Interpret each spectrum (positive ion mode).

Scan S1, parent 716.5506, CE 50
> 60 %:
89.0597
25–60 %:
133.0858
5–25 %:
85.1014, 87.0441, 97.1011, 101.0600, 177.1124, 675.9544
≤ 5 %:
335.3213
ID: [M+NH4]+ of C36H74O12; a weak lead is CCCCCCCCCCCCCCOCCOCCOCCOCCOCCOCCOCCOCCOCCOCCOCCO or something close to it. Likely class: Organooxygen compounds. Retention 0.7 min.
Peak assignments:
- 177.1124: C8H17O4+
- 133.0858: C6H13O3+
- 101.0600: C5H9O2+
- 97.1011: C7H13+
- 89.0597: C4H9O2+
- 87.0441: C4H7O2+
- 85.1014: C6H13+
Possible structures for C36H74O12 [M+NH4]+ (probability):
- CCCCCCCCCCCCCCOCCOCCOCCOCCOCCOCCOCCOCCOCCOCCOCCO (0.66)
- not listed (0.34)

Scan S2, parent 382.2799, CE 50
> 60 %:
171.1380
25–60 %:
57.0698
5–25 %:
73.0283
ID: [M+NH4]+ of C18H36O7; best candidate, uncertain: CCCCCCCC(=O)OCCOCCOCCOCCOCCO. Retention 0.7 min.
Peak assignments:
- 171.1380: C10H19O2+
- 73.0283: C3H5O2+
- 57.0698: C4H9+
Possible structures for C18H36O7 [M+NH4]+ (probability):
- CCCCCCCC(=O)OCCOCCOCCOCCOCCO (0.67)
- not listed (0.33)

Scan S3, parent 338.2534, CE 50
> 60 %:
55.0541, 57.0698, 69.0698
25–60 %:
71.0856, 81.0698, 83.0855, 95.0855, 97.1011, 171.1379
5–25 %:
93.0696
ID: Tentative composition C16H36NO6+. The spectrum may be mixed. Retention 0.8 min.
Peak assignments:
- 171.1379: C10H19O2+ loss of C6H17NO4
- 97.1011: C7H13+
- 95.0855: C7H11+
- 93.0696: C7H9+
- 83.0855: C6H11+
- 81.0698: C6H9+
- 71.0856: C5H11+
- 69.0698: C5H9+
- 57.0698: C4H9+
- 55.0541: C4H7+

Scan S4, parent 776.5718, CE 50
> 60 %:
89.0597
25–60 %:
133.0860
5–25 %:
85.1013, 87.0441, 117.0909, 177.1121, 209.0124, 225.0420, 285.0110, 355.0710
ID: Tentative composition C38H82NO14+. Retention 0.7 min.
Peak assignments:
- 177.1121: C8H17O4+
- 133.0860: C6H13O3+
- 117.0909: C6H13O2+
- 89.0597: C4H9O2+
- 87.0441: C4H7O2+
- 85.1013: C6H13+
Possible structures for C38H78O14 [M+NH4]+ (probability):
- CCCCCCCCCCCCOCCOCCOCCOCCOCCOCCOCCOCCOCCOCCOCCOCCOCCO (0.42)
- not listed (0.58)

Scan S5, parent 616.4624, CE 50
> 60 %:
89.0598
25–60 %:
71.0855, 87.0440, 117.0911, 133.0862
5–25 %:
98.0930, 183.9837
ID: C30H66NO11+; most likely C30H62O11 as [M+NH4]+. No structure assigned. Retention 0.7 min.
Peak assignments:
- 133.0862: C6H13O3+
- 117.0911: C6H13O2+
- 89.0598: C4H9O2+
- 87.0440: C4H7O2+
- 71.0855: C5H11+
Possible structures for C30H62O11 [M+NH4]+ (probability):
- CCCCCCCCCCOCCOCCOCCOCCOCCOCCOCCOCCOCCOCCO (0.20)
- not listed (0.80)

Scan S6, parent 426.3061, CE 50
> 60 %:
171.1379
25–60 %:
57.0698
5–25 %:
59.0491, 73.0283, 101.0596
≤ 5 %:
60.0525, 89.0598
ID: C20H44NO8+; most likely C20H40O8 as [M+NH4]+. No structure assigned. Retention 0.7 min.
Peak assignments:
- 171.1379: C10H19O2+
- 101.0596: C5H9O2+
- 89.0598: C4H9O2+
- 73.0283: C3H5O2+
- 59.0491: C3H7O+
- 57.0698: C4H9+
Possible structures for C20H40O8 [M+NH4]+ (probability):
- CCCCC(CC)C(=O)OCCOCCOCCOCCOCCOCCO (0.46)
- not listed (0.54)

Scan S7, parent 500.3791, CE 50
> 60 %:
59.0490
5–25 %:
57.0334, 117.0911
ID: [M+NH4]+ of C24H50O9, probably PPG (8), CC(O)COC(C)COC(C)COC(C)COC(C)COC(C)COC(C)COC(C)CO. Retention 0.7 min.
Peak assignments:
- 117.0911: C6H13O2+
- 59.0490: C3H7O+
- 57.0334: C3H5O+
Possible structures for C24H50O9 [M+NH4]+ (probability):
- PPG (8), CC(O)COC(C)COC(C)COC(C)COC(C)COC(C)COC(C)COC(C)CO (0.70)
- CC(O)COC(C)COC(C)COC(C)COCC(C)OCC(C)OCC(C)OCC(C)O (0.06)
- not listed (0.24)

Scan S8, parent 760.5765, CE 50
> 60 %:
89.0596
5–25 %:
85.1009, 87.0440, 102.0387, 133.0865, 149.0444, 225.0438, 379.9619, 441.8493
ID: [M+NH4]+ of C38H78O13; a weak lead is CCCCCCCCCCCCCCOCCOCCOCCOCCOCCOCCOCCOCCOCCOCCOCCOCCO or something close to it. Retention 0.7 min.
Peak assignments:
- 149.0444: C5H9O5+
- 133.0865: C6H13O3+
- 89.0596: C4H9O2+
- 87.0440: C4H7O2+
- 85.1009: C6H13+
Possible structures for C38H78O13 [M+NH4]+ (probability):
- CCCCCCCCCCCCCCOCCOCCOCCOCCOCCOCCOCCOCCOCCOCCOCCOCCO (0.61)
- not listed (0.39)

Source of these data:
Sample origin: Escherichia coli
MS platform: Thermo Orbitrap Exploris 240
Run details: strain: clinical isolate; material: culture supernatant; time: 0 h; dose: 4x MIC
Title: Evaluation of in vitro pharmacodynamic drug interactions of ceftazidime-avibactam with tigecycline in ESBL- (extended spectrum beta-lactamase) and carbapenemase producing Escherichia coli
